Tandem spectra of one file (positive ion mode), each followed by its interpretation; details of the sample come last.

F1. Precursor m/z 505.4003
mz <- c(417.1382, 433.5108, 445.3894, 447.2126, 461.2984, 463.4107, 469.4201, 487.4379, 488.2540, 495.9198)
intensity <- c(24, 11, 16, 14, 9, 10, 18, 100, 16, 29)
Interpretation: Ion formula probably C30H53N2O4+. This scan alone may not settle the call. Retention 67.1 min.

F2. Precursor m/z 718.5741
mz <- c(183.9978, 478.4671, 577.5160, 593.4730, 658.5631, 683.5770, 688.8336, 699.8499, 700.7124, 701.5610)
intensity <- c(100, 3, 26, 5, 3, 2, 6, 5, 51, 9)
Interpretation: Ion formula probably C40H81NO7P+. This scan alone may not settle the call. Retention 67.4 min.

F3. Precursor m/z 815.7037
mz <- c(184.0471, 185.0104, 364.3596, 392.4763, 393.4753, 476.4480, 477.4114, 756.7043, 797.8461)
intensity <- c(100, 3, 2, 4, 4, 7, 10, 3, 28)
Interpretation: Ion formula probably C47H96N2O6P+. This scan alone may not settle the call. Retention 67.4 min.

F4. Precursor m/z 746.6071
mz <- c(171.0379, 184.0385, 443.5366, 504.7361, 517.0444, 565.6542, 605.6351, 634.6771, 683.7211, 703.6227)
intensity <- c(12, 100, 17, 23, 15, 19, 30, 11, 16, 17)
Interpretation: Ion formula probably C42H85NO7P+. This scan alone may not settle the call. Retention 66.5 min.

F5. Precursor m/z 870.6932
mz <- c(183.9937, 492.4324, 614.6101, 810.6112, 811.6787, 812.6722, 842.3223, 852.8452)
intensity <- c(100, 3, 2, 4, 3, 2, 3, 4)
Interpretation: Tentatively the lipid PC 42:2 (C50H96NO8P, [M+H]+). This scan alone may not settle the call. Retention 66.0 min.

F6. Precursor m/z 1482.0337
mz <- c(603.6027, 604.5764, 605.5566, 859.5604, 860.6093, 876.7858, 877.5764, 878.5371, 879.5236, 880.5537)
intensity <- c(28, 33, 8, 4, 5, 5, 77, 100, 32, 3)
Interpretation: Ion formula probably C81H150NaO17P2+. What was isolated is the M+2 isotope of that ion. Retention 66.6 min.

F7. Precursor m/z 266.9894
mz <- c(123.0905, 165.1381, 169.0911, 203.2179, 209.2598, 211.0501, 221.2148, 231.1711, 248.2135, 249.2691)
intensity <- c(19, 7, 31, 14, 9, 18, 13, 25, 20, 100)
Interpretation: Reads as inorganic or metal-containing ion. This scan alone may not settle the call. Retention 66.2 min.

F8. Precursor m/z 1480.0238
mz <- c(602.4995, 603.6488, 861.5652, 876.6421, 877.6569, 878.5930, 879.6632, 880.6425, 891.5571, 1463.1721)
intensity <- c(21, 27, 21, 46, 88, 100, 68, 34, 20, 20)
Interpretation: Ion formula probably C83H149O17P2+. Another ion of the same compound would help confirm this. Some main peaks are unassigned, so the spectrum may be mixed. Retention 65.5 min.

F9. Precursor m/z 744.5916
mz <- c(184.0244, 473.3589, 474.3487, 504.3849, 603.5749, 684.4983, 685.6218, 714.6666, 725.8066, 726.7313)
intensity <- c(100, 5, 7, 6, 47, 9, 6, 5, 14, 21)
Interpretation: Ion formula probably C42H83NO7P+. Retention 66.2 min.

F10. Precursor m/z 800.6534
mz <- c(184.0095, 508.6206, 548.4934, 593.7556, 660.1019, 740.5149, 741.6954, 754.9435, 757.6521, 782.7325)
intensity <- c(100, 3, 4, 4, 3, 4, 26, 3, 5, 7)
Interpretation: Ion formula probably C46H91NO7P+. This scan alone may not settle the call. Some main peaks are unassigned, so the spectrum may be mixed. Retention 67.0 min.

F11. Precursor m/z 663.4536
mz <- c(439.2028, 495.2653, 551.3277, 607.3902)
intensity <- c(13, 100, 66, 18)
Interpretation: Likely Tris(2,4-di-tert-butylphenyl)phosphate, CC(C)(C)c1ccc(OP(=O)(Oc2ccc(C(C)(C)C)cc2C(C)(C)C)Oc2ccc(C(C)(C)C)cc2C(C)(C)C)c(C(C)(C)C)c1 (C42H63O4P, [M+H]+). Retention 65.8 min.
Structure candidates for C42H63O4P [M+H]+, most likely first: Tris(2,4-di-tert-butylphenyl)phosphate, CC(C)(C)c1ccc(OP(=O)(Oc2ccc(C(C)(C)C)cc2C(C)(C)C)Oc2ccc(C(C)(C)C)cc2C(C)(C)C)c(C(C)(C)C)c1, p=80%; tris(3,5-ditert-butylphenyl) phosphate, CC(C)(C)c1cc(OP(=O)(Oc2cc(C(C)(C)C)cc(C(C)(C)C)c2)Oc2cc(C(C)(C)C)cc(C(C)(C)C)c2)cc(C(C)(C)C)c1, p=4%; other, p=16%
Peaks: 439.2028: C26H32O4P+; 495.2653: C30H40O4P+; 551.3277: C34H48O4P+; 607.3902: C38H56O4P+ loss of C4H8

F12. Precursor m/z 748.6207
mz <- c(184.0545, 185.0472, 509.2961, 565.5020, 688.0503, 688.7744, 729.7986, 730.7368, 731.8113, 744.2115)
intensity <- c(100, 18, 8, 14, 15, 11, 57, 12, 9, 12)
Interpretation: Ion formula probably C42H87NO7P+. Retention 66.3 min.

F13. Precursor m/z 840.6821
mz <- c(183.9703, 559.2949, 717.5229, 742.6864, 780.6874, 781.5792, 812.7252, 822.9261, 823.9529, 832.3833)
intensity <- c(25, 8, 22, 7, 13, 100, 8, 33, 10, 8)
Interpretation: Ion formula probably C49H95NO7P+. This scan alone may not settle the call. Retention 66.4 min.

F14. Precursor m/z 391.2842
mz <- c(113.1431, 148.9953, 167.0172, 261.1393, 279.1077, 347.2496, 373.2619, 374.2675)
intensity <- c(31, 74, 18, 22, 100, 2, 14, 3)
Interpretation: Ion formula probably C24H39O4+. This scan alone may not settle the call. Some main peaks are unassigned, so the spectrum may be mixed. Retention 67.6 min.

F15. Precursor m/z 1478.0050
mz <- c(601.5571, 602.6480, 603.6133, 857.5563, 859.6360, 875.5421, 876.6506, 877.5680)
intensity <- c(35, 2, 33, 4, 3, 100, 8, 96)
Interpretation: Ion formula probably C81H148NaO17P2+. This scan alone may not settle the call. Some main peaks are unassigned, so the spectrum may be mixed. Retention 66.1 min.

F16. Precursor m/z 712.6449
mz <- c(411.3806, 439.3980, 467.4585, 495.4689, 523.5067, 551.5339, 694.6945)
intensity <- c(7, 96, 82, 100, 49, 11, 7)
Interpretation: The ion is C43H86NO6+. This scan alone may not settle the call. Retention 66.6 min.

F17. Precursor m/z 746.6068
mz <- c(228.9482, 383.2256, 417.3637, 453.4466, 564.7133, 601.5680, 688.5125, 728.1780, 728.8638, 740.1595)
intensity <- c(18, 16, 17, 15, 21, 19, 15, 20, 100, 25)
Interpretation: Ion formula probably C42H85NO7P+. This scan alone may not settle the call. Retention 65.4 min.

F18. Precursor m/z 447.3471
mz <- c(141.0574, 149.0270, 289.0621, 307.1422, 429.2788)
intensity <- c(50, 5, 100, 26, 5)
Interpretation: Ion formula probably C28H47O4+. Another ion of the same compound would help confirm this. Some main peaks are unassigned, so the spectrum may be mixed. Retention 67.0 min.

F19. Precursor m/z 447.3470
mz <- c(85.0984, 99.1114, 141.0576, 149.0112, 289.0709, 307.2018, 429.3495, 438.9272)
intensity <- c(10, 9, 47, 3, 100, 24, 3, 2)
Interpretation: Ion formula probably C28H47O4+. This scan alone may not settle the call. Some main peaks are unassigned, so the spectrum may be mixed. Retention 66.0 min.

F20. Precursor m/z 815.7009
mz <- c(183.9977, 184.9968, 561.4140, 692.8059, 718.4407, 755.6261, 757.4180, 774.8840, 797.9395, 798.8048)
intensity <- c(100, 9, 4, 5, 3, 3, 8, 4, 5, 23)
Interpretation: Ion formula probably C47H96N2O6P+. Some main peaks are unassigned, so the spectrum may be mixed. Retention 66.0 min.

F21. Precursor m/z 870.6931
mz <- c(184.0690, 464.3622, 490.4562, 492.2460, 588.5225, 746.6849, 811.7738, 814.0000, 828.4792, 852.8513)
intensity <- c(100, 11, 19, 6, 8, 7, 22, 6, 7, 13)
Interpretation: Ion formula probably C50H97NO8P+. Retention 67.1 min.

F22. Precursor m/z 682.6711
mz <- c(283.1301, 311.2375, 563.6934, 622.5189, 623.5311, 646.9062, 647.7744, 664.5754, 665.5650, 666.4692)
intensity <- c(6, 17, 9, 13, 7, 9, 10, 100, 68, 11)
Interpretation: Ion formula probably C43H88NO4+. This scan alone may not settle the call. Retention 67.5 min.

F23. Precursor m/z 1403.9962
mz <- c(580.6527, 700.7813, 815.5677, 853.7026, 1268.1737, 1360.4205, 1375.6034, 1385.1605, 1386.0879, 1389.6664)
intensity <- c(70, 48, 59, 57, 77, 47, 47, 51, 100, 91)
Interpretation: Ion formula probably C77H145O17P2+. Another ion of the same compound would help confirm this. Some main peaks are unassigned, so the spectrum may be mixed. Retention 65.7 min.

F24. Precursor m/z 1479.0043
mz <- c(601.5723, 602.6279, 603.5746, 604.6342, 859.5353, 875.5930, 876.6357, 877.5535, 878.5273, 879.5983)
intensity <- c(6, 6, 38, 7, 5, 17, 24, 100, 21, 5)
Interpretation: Ion formula probably C81H148NaO17P2+. What was isolated is the M+1 isotope of that ion. Retention 66.6 min.

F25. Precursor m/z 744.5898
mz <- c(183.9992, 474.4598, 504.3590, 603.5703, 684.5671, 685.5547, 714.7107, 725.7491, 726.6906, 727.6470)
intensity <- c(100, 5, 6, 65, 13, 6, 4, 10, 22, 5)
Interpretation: Ion formula probably C42H83NO7P+. Retention 67.3 min.

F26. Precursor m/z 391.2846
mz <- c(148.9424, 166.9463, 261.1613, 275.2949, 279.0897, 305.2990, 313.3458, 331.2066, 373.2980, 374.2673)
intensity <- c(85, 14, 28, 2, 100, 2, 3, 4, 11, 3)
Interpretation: Ion formula probably C24H39O4+. This scan alone may not settle the call. Some main peaks are unassigned, so the spectrum may be mixed. Retention 66.5 min.

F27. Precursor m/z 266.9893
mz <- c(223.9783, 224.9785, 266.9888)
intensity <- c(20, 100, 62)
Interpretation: Reads as inorganic or metal-containing ion. Retention 67.3 min.

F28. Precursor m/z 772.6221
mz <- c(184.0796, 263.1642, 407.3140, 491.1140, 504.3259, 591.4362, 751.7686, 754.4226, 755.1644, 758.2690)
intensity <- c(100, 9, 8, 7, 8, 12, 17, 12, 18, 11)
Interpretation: Ion formula probably C44H87NO7P+. Retention 65.8 min.

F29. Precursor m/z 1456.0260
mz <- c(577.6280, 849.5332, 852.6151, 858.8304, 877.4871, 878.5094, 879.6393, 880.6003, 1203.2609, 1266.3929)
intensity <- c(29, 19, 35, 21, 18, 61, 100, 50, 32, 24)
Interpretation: Ion formula probably C81H149O17P2+. Another ion of the same compound would help confirm this. Some main peaks are unassigned, so the spectrum may be mixed. Retention 66.0 min.

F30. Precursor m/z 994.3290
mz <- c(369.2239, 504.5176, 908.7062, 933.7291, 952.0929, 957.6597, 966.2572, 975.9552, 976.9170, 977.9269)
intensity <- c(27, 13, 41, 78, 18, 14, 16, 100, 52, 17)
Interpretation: Reads as siloxane background ion. This scan alone may not settle the call. Retention 67.7 min.

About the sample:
Species: Homo sapiens
MS platform: LTQ Orbitrap Velos
Preparation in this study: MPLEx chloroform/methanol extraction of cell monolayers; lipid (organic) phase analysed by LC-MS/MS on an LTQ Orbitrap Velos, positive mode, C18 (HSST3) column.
Treatment: mock infection
Material: cultured lung cells, lipid extract
Extract: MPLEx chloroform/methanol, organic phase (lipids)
Time: 0 h
Method: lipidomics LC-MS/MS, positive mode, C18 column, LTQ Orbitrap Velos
Strain: Calu-3
Dataset: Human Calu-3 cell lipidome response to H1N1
